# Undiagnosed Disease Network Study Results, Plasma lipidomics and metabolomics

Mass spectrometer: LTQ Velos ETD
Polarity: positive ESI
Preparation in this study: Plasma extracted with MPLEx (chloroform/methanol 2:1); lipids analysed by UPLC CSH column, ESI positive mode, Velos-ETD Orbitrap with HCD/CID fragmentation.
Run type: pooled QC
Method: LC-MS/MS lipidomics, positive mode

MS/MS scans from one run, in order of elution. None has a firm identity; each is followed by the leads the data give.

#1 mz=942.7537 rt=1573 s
311.2255 (rel. 4); 337.3014 (rel. 9); 339.2921 (rel. 14) <C24H37N+•>; 597.5148 (rel. 47); 621.5385 (rel. 53) <C46H69+>; 623.5179 (rel. 100) <C45H67O+>;
625.5266 (rel. 5); 643.4672 (rel. 7); 645.5112 (rel. 7); 647.4938 (rel. 12); 649.5488 (rel. 5); 907.8634 (rel. 5);
925.7503 (rel. 67) <C61H99NO5+•>; 942.7527 (rel. 18) <C61H100NO6+ (precursor)>
ID: Best ion formula, uncertain: C61H100NO6+. Confidence 0.79.

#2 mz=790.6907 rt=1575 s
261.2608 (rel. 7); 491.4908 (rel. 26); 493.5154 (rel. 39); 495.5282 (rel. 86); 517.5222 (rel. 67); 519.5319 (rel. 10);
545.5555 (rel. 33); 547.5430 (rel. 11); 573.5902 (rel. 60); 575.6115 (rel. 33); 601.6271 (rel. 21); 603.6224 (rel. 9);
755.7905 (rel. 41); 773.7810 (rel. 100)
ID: Best ion formula, uncertain: C49H92NO6+.

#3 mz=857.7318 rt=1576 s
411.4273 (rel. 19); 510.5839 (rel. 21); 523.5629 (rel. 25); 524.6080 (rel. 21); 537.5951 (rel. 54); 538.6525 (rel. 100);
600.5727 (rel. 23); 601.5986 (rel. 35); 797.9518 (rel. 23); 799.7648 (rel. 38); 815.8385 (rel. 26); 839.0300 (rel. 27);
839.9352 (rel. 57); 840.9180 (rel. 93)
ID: Best ion formula, uncertain: C53H97N2O6+. This ion alone may not settle the call.

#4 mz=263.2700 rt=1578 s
132.1383 (rel. 100) <C7H18NO+ (loss of C7H17NO)>; 146.1541 (rel. 3)
ID: Best ion formula, uncertain: C14H35N2O2+. Confidence 0.74.

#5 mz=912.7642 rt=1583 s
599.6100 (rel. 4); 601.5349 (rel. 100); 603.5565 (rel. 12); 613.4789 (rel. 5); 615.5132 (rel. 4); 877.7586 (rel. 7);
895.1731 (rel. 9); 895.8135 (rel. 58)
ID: Best ion formula, uncertain: C57H102NO7+. This scan alone may not settle the call.

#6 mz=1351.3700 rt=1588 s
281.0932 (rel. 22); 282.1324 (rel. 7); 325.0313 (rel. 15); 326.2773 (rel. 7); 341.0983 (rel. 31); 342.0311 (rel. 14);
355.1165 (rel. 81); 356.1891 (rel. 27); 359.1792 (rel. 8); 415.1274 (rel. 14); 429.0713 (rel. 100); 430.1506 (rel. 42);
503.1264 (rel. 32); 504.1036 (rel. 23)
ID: Reads as siloxane background ion. This scan alone may not settle the call. Confidence 0.93.

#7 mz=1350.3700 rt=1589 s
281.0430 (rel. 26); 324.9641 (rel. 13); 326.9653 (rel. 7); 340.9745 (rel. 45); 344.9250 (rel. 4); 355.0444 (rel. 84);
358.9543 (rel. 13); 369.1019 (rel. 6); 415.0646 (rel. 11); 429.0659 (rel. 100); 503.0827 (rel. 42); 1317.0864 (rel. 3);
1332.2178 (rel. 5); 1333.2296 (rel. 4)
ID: Reads as siloxane background ion. This scan alone may not settle the call. Confidence 0.93.

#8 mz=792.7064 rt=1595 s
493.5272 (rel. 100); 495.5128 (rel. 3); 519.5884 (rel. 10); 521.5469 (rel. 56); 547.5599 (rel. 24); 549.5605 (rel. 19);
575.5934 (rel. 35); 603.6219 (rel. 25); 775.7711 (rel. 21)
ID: The ion is C49H94NO6+. This scan alone may not settle the call.

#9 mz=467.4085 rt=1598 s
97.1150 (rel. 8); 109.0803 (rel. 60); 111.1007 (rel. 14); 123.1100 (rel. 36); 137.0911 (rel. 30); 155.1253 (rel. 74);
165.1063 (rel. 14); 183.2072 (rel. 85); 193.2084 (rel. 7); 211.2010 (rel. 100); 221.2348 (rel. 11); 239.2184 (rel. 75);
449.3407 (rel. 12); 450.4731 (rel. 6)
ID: Best ion formula, uncertain: C29H55O4+. This scan alone may not settle the call. Some main peaks are unassigned, so the spectrum may be mixed.

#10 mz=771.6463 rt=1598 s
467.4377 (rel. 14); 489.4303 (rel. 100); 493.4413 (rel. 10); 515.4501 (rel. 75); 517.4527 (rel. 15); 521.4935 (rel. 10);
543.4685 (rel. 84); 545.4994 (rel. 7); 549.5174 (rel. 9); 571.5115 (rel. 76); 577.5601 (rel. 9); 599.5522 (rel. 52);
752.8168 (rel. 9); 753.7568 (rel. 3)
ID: The ion is C47H88NaO6+. This scan alone may not settle the call.

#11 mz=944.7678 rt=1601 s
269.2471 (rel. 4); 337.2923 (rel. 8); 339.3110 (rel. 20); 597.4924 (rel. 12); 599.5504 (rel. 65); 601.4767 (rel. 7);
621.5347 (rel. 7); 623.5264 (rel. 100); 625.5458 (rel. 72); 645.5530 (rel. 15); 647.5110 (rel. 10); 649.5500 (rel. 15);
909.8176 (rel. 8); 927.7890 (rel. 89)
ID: Best ion formula, uncertain: C61H102NO6+.

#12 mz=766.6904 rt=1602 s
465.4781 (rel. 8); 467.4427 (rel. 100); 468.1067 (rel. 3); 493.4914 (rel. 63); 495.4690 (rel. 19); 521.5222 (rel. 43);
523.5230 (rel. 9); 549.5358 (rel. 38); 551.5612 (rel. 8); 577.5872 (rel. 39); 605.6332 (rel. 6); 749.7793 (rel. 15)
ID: The ion is C47H92NO6+. This scan alone may not settle the call.

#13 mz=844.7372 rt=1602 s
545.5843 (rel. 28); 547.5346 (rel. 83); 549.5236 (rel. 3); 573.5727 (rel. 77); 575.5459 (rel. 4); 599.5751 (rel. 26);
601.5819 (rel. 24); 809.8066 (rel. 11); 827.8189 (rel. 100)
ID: The ion is C53H98NO6+. This scan alone may not settle the call.

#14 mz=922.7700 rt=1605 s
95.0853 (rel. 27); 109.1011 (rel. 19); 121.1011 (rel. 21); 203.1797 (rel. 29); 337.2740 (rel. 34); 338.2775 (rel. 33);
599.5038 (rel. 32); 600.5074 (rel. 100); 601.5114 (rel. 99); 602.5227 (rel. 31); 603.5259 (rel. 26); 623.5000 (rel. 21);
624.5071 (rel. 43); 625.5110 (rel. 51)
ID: By mass alone: 121.1011 C9H13+, 109.1011 C8H13+, 95.0853 C7H11+. No formula scored well. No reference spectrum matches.

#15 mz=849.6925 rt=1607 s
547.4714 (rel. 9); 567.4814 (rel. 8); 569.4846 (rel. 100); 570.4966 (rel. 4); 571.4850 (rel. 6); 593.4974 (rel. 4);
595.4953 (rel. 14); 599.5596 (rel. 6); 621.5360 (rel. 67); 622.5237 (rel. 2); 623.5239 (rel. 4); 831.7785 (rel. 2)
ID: The ion is C53H94NaO6+. This scan alone may not settle the call.

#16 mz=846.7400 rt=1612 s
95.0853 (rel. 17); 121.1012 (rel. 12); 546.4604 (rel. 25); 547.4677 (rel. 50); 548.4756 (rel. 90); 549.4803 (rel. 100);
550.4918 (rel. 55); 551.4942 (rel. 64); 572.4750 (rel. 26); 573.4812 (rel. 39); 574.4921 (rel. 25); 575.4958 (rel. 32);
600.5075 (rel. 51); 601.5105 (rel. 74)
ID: By mass alone: 121.1012 C9H13+, 95.0853 C7H11+. No formula scored well. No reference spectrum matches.

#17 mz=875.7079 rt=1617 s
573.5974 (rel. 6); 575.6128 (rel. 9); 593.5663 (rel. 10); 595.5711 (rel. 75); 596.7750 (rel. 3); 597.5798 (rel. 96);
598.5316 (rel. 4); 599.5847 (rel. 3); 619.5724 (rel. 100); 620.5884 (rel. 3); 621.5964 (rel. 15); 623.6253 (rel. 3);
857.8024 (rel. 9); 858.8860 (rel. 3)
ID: The ion is C55H96NaO6+. This scan alone may not settle the call.

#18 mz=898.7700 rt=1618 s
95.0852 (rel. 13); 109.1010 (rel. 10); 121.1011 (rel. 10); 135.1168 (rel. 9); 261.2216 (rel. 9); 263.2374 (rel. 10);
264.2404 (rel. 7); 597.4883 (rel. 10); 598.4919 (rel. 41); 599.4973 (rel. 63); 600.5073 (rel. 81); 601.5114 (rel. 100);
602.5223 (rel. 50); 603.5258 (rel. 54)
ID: By mass alone: 135.1168 C10H15+, 121.1011 C9H13+, 109.1010 C8H13+, 95.0852 C7H11+. No formula scored well. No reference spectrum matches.

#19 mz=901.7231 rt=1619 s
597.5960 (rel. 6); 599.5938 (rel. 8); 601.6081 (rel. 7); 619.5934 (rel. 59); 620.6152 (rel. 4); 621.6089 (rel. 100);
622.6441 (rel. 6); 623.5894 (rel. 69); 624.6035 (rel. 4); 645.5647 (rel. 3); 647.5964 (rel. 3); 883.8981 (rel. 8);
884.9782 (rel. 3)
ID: The ion is C57H98NaO6+. This scan alone may not settle the call.

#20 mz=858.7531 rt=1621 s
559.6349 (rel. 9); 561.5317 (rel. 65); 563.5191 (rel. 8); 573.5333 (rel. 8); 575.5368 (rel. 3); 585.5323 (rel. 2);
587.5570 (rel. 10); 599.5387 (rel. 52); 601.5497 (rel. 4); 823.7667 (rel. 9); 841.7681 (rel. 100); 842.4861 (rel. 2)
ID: Best ion formula, uncertain: C54H100NO6+.

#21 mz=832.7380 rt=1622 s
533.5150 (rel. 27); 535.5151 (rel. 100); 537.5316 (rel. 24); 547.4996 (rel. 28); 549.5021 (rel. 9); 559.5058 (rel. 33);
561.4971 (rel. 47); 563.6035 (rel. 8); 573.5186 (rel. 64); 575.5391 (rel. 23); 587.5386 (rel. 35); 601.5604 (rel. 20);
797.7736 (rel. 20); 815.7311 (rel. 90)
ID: Best ion formula, uncertain: C52H98NO6+.

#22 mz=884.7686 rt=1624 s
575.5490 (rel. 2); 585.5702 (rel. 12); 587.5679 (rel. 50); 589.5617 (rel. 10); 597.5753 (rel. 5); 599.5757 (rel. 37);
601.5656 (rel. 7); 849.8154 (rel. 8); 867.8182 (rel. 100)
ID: Best ion formula, uncertain: C56H102NO6+. This scan alone may not settle the call.

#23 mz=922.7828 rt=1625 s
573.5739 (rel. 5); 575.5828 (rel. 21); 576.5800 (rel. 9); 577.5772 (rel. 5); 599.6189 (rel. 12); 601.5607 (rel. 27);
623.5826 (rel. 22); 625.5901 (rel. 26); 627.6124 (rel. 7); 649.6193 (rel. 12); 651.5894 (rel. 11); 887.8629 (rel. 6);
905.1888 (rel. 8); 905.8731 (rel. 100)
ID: The ion is C59H104NO6+. This scan alone may not settle the call.

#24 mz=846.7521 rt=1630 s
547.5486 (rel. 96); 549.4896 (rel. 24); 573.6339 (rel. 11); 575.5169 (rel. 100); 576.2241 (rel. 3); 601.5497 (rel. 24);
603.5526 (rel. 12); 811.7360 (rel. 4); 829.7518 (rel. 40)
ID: Best ion formula, uncertain: C53H100NO6+.

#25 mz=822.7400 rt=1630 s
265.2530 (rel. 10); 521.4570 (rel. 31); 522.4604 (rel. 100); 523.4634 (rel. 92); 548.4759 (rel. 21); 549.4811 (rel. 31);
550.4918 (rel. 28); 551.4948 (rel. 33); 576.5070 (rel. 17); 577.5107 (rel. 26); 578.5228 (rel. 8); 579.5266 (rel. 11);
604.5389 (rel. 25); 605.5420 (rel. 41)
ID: No formula scored well. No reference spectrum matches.

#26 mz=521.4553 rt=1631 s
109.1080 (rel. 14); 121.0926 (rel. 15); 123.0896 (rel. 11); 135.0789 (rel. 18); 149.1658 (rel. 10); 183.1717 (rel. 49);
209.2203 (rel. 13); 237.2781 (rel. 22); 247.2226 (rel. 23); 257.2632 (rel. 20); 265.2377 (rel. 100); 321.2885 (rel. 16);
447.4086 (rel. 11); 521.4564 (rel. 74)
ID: The ion is C33H61O4+. This scan alone may not settle the call. Some main peaks are unassigned, so the spectrum may be mixed.

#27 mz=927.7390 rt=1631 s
597.6052 (rel. 22); 601.6545 (rel. 9); 621.6066 (rel. 5); 623.6119 (rel. 95); 624.5719 (rel. 11); 625.6379 (rel. 11);
645.6298 (rel. 88); 646.6226 (rel. 10); 647.6135 (rel. 100) <C46H79O+>; 648.5738 (rel. 10); 649.5916 (rel. 5) <C45H77O2+>; 671.6285 (rel. 37);
672.6517 (rel. 4); 909.9741 (rel. 6)
ID: Ion C59H100NaO6+, likely [M+Na]+ of C59H100O6; structure open. This scan alone may not settle the call. Confidence 0.90.

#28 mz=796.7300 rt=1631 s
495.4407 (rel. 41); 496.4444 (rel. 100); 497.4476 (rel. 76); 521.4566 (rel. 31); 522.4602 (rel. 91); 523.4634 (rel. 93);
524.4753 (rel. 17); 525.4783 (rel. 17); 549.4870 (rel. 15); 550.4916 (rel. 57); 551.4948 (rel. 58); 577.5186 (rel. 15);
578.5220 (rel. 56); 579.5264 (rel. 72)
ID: No formula scored well. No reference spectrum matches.

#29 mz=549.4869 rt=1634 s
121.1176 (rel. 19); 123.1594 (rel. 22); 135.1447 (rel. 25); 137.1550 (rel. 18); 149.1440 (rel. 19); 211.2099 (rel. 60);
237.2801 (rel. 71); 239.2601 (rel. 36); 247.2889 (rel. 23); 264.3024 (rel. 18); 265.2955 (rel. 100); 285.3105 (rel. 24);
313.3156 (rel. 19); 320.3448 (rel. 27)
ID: The ion is C35H65O4+. This scan alone may not settle the call. Some main peaks are unassigned, so the spectrum may be mixed.
